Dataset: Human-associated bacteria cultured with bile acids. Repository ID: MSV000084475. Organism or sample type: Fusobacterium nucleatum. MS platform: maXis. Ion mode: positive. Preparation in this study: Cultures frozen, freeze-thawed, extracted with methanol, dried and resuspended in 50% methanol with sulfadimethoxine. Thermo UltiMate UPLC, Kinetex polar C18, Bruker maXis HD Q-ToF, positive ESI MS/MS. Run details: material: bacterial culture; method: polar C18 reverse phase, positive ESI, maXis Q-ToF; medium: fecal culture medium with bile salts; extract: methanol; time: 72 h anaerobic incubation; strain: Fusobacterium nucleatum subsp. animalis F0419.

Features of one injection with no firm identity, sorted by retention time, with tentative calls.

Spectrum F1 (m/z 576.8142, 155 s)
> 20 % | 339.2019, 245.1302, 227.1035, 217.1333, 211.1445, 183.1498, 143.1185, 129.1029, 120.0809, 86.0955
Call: Small ions: 143.1185 C7H15N2O+, 129.1029 C6H13N2O+, 120.0809 C8H10N+, 86.0955 C5H12N+. Commonly read as 120.0809 (phenylalanine immonium), 86.0955 (leucine or isoleucine immonium), though other structures fit. Formula: undetermined. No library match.

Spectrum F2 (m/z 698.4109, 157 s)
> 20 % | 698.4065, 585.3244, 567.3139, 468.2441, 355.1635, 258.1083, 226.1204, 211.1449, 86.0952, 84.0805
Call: Small ions: 84.0805 C5H10N+. Commonly read as 84.0805 (lysine or pipecolate immonium), though other structures fit. Formula: undetermined. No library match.

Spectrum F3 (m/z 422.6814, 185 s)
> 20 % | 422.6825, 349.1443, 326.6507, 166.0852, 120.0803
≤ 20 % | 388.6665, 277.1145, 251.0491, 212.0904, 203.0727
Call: Small ions: 120.0803 C8H10N+. Commonly read as 120.0803 (phenylalanine immonium), though other structures fit. Formula: undetermined. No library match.

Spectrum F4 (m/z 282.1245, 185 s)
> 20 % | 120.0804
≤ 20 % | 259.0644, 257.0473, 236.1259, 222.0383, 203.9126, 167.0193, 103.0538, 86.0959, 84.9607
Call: Ion formula probably C16H16N3O2+.
Assigned peaks: 120.0804 = C8H10N+ | 103.0538 = C8H7+

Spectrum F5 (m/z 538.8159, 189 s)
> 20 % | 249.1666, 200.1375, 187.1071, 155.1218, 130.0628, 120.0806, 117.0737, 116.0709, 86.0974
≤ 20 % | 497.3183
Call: Small ions: 120.0806 C8H10N+, 116.0709 C5H10NO2+, 86.0974 C5H12N+. Commonly read as 120.0806 (phenylalanine immonium), 86.0974 (leucine or isoleucine immonium), though other structures fit. Formula: undetermined. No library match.

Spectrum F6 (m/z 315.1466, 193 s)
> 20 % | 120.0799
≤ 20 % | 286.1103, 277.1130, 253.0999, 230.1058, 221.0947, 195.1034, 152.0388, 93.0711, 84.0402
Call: Small ions: 120.0799 C8H10N+. Commonly read as 120.0799 (phenylalanine immonium), though other structures fit. Formula: undetermined. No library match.

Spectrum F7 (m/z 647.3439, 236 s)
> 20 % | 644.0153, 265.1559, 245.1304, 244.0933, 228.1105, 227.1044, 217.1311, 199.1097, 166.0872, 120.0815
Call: Small ions: 166.0872 C9H12NO2+, 120.0815 C8H10N+. Commonly read as 120.0815 (phenylalanine immonium), though other structures fit. Formula: undetermined. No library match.

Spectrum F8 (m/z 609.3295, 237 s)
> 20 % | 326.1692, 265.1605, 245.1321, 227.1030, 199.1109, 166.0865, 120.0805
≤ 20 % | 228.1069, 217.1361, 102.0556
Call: Small ions: 120.0805 C8H10N+, 102.0556 C4H8NO2+. Commonly read as 120.0805 (phenylalanine immonium), though other structures fit. Formula: undetermined. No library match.
